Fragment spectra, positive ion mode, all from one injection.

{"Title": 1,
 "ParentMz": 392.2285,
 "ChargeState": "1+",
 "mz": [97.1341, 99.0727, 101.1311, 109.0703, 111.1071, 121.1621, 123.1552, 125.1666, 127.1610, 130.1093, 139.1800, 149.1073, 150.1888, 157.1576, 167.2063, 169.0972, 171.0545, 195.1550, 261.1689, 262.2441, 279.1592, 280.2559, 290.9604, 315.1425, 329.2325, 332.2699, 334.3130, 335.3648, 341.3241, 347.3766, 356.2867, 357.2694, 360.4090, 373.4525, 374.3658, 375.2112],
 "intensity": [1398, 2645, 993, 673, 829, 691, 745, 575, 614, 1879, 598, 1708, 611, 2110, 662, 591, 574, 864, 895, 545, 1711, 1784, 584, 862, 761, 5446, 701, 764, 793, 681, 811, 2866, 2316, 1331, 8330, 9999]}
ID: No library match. No confident formula. Small ions: 169.0972 C8H13N2O2+, 149.1073 C9H13N2+. Retention 9.5 min.

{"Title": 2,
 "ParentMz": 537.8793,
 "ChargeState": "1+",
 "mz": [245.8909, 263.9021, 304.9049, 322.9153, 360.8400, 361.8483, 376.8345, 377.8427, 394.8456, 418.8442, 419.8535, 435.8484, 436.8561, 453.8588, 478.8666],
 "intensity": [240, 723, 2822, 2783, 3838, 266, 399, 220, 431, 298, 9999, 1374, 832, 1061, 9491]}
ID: Likely inorganic or metal-containing ion. Estimated probability 0.80. Retention 9.5 min.

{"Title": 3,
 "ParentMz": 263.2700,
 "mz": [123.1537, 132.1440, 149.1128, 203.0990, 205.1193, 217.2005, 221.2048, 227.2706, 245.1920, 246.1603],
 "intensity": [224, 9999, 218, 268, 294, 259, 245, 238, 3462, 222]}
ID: Tentative composition C14H35N2O2+. This scan alone may not settle the call. Some main peaks are unassigned, so the spectrum may be mixed. Retention 9.1 min.

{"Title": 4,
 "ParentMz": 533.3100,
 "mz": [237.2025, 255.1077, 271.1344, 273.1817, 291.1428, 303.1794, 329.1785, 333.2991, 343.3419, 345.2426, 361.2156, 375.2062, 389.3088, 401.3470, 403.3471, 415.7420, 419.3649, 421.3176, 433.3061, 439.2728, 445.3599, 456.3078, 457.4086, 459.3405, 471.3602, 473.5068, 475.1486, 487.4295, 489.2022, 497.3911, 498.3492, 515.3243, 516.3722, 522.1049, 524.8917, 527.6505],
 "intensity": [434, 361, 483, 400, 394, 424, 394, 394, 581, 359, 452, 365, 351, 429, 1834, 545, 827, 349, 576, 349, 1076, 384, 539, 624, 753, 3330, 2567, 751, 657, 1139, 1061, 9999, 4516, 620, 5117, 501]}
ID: Tentative composition C30H45O8+. This scan alone may not settle the call. Retention 9.1 min.

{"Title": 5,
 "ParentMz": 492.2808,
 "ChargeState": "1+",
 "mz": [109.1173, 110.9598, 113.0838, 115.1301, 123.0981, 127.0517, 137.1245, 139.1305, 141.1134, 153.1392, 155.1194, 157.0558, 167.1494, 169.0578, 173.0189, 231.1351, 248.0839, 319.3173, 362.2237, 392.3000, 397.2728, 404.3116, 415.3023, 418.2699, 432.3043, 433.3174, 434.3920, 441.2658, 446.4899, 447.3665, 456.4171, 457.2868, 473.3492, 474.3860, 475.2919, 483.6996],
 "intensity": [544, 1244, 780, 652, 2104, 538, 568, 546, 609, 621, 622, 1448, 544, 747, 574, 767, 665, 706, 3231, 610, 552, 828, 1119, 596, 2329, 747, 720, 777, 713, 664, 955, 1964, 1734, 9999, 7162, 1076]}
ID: Tentative composition C23H42NO10+. This scan alone may not settle the call. Retention 8.5 min.

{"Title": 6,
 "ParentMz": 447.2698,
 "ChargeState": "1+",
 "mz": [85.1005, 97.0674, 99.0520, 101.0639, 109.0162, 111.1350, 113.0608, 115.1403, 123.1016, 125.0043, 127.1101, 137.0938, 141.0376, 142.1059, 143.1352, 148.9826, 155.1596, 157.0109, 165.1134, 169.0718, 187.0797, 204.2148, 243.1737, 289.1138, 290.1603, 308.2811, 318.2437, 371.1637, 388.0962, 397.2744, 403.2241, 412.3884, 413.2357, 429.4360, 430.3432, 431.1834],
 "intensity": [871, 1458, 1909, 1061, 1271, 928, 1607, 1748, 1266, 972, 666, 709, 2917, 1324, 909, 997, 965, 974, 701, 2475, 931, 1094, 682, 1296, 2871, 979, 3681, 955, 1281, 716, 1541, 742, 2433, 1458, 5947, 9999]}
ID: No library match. No confident formula. Small ions: 165.1134 C8H13N4+, 85.1005 C6H13+. Retention 8.6 min.

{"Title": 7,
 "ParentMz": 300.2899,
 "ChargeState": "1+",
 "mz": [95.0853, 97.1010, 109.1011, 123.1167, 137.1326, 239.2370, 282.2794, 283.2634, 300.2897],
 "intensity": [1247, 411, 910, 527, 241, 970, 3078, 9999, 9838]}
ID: [M+H]+ of C18H37NO2; probably Palmitoylethanolamide, CCCCCCCCCCCCCCCC(=O)NCCO or a near isomer. Estimated probability 0.75. Retention 8.9 min.
Peak assignments: 95.0853 C7H11+; 97.1010 C7H13+; 109.1011 C8H13+; 123.1167 C9H15+; 239.2370 C16H31O+; 282.2794 C18H36NO+; 283.2634 C18H35O2+; 300.2897 C18H38NO2+ precursor
Chance of each structure for C18H37NO2 [M+H]+: Palmitoylethanolamide, CCCCCCCCCCCCCCCC(=O)NCCO 0.75; 2-aminoethyl hexadecanoate, CCCCCCCCCCCCCCCC(=O)OCCN 0.04; not listed 0.21

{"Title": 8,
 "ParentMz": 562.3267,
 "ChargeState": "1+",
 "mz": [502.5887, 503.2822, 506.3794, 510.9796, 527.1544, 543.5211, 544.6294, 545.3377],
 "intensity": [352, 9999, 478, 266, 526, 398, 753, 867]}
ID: Ion formula C26H54KNO7P+; adduct and structure open. This scan alone may not settle the call. Retention 9.2 min.

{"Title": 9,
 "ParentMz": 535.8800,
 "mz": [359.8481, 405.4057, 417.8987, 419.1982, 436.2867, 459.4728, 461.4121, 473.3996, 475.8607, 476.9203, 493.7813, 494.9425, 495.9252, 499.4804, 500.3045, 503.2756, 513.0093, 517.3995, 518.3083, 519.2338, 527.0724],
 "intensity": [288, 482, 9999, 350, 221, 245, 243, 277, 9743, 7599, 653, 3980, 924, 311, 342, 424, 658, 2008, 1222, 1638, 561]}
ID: Likely inorganic or metal-containing ion. This scan alone may not settle the call. Estimated probability 0.78. Retention 9.5 min.

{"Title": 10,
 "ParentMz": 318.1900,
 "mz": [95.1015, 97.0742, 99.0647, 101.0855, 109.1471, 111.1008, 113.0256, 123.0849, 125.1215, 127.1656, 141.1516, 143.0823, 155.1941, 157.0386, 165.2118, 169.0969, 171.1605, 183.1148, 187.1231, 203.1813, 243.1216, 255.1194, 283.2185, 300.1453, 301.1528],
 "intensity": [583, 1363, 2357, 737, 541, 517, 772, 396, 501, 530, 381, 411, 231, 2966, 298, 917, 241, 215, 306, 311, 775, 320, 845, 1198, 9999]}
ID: Ion formula C15H28NO6+; adduct and structure open. This scan alone may not settle the call. Retention 8.8 min.

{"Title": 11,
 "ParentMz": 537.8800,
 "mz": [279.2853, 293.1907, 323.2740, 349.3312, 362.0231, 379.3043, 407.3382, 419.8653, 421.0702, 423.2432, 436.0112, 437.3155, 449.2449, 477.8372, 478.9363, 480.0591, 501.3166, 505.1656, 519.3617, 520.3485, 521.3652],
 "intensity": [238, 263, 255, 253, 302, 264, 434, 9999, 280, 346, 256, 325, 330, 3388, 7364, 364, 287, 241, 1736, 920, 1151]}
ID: Likely inorganic or metal-containing ion. This scan alone may not settle the call. Estimated probability 0.78. Retention 9.0 min.

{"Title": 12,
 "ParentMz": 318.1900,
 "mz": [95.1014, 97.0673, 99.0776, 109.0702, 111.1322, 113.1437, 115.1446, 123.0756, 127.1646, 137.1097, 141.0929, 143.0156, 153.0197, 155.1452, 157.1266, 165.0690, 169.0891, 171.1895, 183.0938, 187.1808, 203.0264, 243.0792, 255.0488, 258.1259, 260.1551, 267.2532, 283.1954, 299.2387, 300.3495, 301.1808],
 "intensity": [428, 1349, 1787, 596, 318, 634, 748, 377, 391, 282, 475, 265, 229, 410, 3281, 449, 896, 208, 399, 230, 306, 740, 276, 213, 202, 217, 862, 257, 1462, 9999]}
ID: Ion formula C15H28NO6+; adduct and structure open. This scan alone may not settle the call. Some main peaks are unassigned, so the spectrum may be mixed. Retention 9.5 min.

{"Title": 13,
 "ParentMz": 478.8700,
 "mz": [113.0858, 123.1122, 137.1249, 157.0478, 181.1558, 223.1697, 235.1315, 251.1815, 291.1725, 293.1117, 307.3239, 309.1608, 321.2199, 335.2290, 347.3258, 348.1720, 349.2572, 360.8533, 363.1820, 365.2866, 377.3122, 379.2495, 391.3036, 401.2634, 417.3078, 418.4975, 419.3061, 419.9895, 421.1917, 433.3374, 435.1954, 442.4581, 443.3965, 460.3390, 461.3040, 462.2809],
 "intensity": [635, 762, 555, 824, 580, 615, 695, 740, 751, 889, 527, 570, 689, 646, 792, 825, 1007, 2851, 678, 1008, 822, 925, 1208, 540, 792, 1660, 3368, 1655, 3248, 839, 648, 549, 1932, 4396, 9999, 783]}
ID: Likely inorganic or metal-containing ion. This scan alone may not settle the call. Estimated probability 0.78. Retention 9.5 min.

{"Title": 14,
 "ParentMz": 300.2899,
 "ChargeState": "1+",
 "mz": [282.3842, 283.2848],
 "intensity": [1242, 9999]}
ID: Ion formula C18H38NO2+; adduct and structure open. This scan alone may not settle the call. Retention 8.9 min.

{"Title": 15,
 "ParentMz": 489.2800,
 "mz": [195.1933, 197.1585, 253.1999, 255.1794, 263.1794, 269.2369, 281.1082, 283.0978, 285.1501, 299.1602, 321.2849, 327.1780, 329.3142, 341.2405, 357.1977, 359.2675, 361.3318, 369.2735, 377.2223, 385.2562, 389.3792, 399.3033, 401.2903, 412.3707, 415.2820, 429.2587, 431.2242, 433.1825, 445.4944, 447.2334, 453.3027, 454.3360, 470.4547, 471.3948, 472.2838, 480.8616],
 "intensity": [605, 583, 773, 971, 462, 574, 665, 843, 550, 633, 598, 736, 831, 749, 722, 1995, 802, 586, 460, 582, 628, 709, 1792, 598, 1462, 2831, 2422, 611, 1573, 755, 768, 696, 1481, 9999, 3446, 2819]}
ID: Tentative composition C26H42NaO7+. This scan alone may not settle the call. Retention 9.6 min.

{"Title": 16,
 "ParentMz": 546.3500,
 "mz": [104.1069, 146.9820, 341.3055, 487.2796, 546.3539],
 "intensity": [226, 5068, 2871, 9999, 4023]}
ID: Likely the lipid LPC 18:0 (C26H54NO7P, [M+Na]+). Estimated probability 0.74. Retention 8.8 min.
Peak assignments: 146.9820 C2H5NaO4P+; 341.3055 C21H41O3+; 487.2796 C23H45NaO7P+; 546.3539 C26H54NNaO7P+ precursor

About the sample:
Organism: Homo sapiens
MS platform: LTQ Velos ETD
Study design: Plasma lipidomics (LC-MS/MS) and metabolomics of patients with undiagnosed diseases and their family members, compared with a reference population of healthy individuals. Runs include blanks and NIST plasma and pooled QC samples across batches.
Material: blood plasma
Method: LC-MS/MS lipidomics, positive mode
Clinical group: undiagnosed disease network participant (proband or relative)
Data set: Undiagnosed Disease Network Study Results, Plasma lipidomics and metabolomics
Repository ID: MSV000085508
